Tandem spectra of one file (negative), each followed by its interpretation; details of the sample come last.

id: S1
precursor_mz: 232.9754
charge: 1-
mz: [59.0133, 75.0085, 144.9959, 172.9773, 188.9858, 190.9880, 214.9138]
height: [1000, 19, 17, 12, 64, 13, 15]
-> Small ions: 59.0133 C2H3O2-. Ranked ion formulas (unconfirmed): C7H5O7S- (score 0.59, explains 81%). Top candidate: [M-H]- of C7H6O7S. RT 2098 s.

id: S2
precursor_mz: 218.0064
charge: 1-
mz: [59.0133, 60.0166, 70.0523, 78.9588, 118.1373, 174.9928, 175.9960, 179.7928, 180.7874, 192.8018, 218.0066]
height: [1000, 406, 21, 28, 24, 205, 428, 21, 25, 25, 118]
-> Losses from the precursor: C2H2O to 175.9960. Small ions: 59.0133 C2H3O2-. RT 2074 s.

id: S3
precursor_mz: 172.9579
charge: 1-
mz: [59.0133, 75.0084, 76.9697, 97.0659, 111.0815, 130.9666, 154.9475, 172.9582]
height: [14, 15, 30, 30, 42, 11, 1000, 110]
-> Likely inorganic or metal-containing ion. Estimated probability 0.80. RT 2069 s.

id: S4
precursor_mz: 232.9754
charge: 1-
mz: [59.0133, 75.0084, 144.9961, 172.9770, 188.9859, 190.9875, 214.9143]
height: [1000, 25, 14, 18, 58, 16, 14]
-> Small ions: 59.0133 C2H3O2-. Ranked ion formulas (unconfirmed): C7H5O7S- (score 0.29, explains 80%). RT 2075 s.

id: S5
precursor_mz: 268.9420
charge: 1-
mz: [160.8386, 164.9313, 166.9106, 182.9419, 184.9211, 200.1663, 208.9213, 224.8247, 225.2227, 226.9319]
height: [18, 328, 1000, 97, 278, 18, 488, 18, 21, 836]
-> Likely inorganic or metal-containing ion. Estimated probability 0.80. RT 2089 s.

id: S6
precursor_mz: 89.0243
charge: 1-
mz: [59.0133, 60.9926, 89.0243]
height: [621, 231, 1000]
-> Ion C3H5O3-, likely [M-H]- of C3H6O3; structure open. Estimated probability 0.89. RT 2094 s.
Candidates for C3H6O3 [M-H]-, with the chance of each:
3-hydroxypropionic acid, O=C(O)CCO, p=0.49
Dihydroxyacetone, O=C(CO)CO, p=0.14
oxetane-2,2-diol, OC1(O)CCO1, p=0.03
not listed, p=0.34
Assigned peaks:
59.0133: C2H3O2- (CH2O lost)
60.9926: CHO3- (C2H4 lost)
89.0243: C3H5O3- (precursor)

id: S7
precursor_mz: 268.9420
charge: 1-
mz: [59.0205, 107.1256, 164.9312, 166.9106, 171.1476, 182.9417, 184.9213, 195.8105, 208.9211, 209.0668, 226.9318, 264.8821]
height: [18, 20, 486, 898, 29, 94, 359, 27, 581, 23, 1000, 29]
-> Likely inorganic or metal-containing ion. Estimated probability 0.80. RT 2096 s.

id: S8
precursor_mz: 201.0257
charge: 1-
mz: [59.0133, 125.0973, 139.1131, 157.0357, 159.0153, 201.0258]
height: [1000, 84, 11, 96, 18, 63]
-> Small ions: 59.0133 C2H3O2-. Ranked ion formulas (unconfirmed): C5H13O4S2- (score 0.14, explains 54%). RT 2078 s.

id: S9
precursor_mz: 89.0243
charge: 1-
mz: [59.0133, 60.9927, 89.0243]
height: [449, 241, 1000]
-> Ion C3H5O3-, likely [M-H]- of C3H6O3; structure open. Estimated probability 0.89. RT 2071 s.
Candidates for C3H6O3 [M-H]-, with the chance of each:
3-hydroxypropionic acid, O=C(O)CCO, p=0.49
Dihydroxyacetone, O=C(CO)CO, p=0.14
oxetane-2,2-diol, OC1(O)CCO1, p=0.03
not listed, p=0.34
Assigned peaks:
59.0133: C2H3O2- (CH2O lost)
60.9927: CHO3- (C2H4 lost)
89.0243: C3H5O3- (precursor)

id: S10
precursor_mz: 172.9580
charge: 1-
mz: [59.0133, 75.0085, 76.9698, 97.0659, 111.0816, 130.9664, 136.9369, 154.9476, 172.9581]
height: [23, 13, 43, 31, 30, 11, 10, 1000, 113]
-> Likely inorganic or metal-containing ion. This scan alone may not settle the call. Estimated probability 0.78. RT 2084 s.

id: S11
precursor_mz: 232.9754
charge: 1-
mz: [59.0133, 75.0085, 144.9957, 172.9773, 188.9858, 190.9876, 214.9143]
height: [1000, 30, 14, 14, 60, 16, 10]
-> Small ions: 59.0133 C2H3O2-. Ranked ion formulas (unconfirmed): C7H5O7S- (score 0.25, explains 75%). RT 2105 s.

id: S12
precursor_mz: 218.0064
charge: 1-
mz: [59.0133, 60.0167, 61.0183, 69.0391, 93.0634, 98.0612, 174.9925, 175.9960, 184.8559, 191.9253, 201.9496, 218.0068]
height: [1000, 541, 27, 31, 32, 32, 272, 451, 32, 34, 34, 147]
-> Losses from the precursor: C2H2O to 175.9960. Small ions: 59.0133 C2H3O2-. RT 2097 s.

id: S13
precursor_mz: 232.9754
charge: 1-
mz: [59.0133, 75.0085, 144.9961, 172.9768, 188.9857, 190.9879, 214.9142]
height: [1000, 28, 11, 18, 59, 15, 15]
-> Small ions: 59.0133 C2H3O2-. Ranked ion formulas (unconfirmed): C7H5O7S- (score 0.61, explains 87%). Top candidate: [M-H]- of C7H6O7S. RT 2090 s.

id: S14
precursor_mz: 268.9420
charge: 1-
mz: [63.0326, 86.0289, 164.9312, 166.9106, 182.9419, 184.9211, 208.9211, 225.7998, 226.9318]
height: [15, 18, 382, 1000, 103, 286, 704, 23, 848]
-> Likely inorganic or metal-containing ion. Estimated probability 0.80. RT 2112 s.

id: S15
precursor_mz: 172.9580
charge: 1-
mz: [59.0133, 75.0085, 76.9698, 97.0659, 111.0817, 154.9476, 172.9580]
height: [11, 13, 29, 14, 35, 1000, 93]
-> Likely inorganic or metal-containing ion. Estimated probability 0.80. RT 2106 s.

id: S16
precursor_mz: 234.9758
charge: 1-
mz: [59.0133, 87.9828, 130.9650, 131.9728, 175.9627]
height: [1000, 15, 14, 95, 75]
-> Small ions: 59.0133 C2H3O2-. Ranked ion formulas (unconfirmed): C6H4ClN2O6- (score 0.26, explains 100%). RT 2108 s.

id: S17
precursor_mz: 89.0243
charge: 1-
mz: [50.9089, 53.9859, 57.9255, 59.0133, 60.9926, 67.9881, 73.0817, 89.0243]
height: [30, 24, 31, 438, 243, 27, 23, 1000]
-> Ion C3H5O3-, likely [M-H]- of C3H6O3; structure open. Estimated probability 0.87. RT 2079 s.
Candidates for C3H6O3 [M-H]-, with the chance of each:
2-methyloxirane-2,3-diol, CC1(O)OC1O, p=0.12
oxetane-2,3-diol, OC1COC1O, p=0.11
2-(hydroxymethyl)oxiran-2-ol, OCC1(O)CO1, p=0.09
Methoxyacetic acid, COCC(=O)O, p=0.08
not listed, p=0.60
Assigned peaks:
59.0133: C2H3O2- (CH2O lost)
60.9926: CHO3- (C2H4 lost)
89.0243: C3H5O3- (precursor)

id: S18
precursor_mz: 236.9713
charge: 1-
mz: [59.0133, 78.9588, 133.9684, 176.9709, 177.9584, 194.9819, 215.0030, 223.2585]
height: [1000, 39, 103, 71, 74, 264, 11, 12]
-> Small ions: 59.0133 C2H3O2-. Ranked ion formulas (unconfirmed): C6H5O8S- (score 0.64, explains 67%). Top candidate: [M-H]- of C6H6O8S. RT 2102 s.

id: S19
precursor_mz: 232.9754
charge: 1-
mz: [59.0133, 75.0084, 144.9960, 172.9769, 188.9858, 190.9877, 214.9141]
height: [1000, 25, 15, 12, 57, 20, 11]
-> Small ions: 59.0133 C2H3O2-. Ranked ion formulas (unconfirmed): C7H5O7S- (score 0.61, explains 87%). Top candidate: [M-H]- of C7H6O7S. RT 2113 s.

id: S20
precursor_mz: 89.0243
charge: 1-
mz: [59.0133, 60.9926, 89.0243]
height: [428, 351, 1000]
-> Best ion formula, uncertain: C3H5O3-. Estimated probability 0.76. RT 2109 s.
Candidates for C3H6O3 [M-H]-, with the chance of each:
Methoxyacetic acid, COCC(=O)O, p=0.05
oxetane-2,2-diol, OC1(O)CCO1, p=0.04
2-(hydroxymethyl)oxiran-2-ol, OCC1(O)CO1, p=0.04
not listed, p=0.87
Assigned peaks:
59.0133: C2H3O2- (CH2O lost)
60.9926: CHO3- (C2H4 lost)
89.0243: C3H5O3- (precursor)

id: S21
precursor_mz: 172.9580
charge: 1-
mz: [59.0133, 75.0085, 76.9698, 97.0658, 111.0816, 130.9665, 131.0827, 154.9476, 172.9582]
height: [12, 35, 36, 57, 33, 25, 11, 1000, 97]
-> Likely inorganic or metal-containing ion. Estimated probability 0.80. RT 2077 s.

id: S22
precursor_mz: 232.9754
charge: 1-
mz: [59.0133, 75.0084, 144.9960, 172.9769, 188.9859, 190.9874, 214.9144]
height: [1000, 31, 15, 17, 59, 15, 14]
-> Small ions: 59.0133 C2H3O2-. Ranked ion formulas (unconfirmed): C7H5O7S- (score 0.59, explains 81%). Top candidate: [M-H]- of C7H6O7S. RT 2068 s.

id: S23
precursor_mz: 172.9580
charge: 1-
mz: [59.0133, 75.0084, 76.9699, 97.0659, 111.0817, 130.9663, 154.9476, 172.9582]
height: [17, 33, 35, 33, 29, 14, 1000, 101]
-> Likely inorganic or metal-containing ion. Estimated probability 0.80. RT 2099 s.

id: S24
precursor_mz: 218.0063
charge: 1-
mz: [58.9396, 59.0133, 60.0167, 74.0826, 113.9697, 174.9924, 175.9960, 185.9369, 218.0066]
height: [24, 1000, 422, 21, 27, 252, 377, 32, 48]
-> Losses from the precursor: C2H2O to 175.9960. Small ions: 59.0133 C2H3O2-. RT 2090 s.

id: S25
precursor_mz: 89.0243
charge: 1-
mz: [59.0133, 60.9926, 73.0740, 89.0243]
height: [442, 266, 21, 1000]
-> Ion C3H5O3-, likely [M-H]- of C3H6O3; structure open. Estimated probability 0.85. RT 2086 s.
Candidates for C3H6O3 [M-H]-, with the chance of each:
oxetane-2,2-diol, OC1(O)CCO1, p=0.19
Methoxyacetic acid, COCC(=O)O, p=0.11
2-methyloxirane-2,3-diol, CC1(O)OC1O, p=0.09
not listed, p=0.61
Assigned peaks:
59.0133: C2H3O2- (CH2O lost)
60.9926: CHO3- (C2H4 lost)
89.0243: C3H5O3- (precursor)

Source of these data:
Organism or sample type: Mus musculus
Mass spectrometer: Thermo Exactive Plus Orbitrap
Run details: time: 9 h; method: HILIC, negative mode; treatment: cystine starvation; material: bone marrow-derived macrophages; genotype: wild type; chromatography: HILIC; XBridge BEH Amide (150 x 2.1mm, 2.5um)
Data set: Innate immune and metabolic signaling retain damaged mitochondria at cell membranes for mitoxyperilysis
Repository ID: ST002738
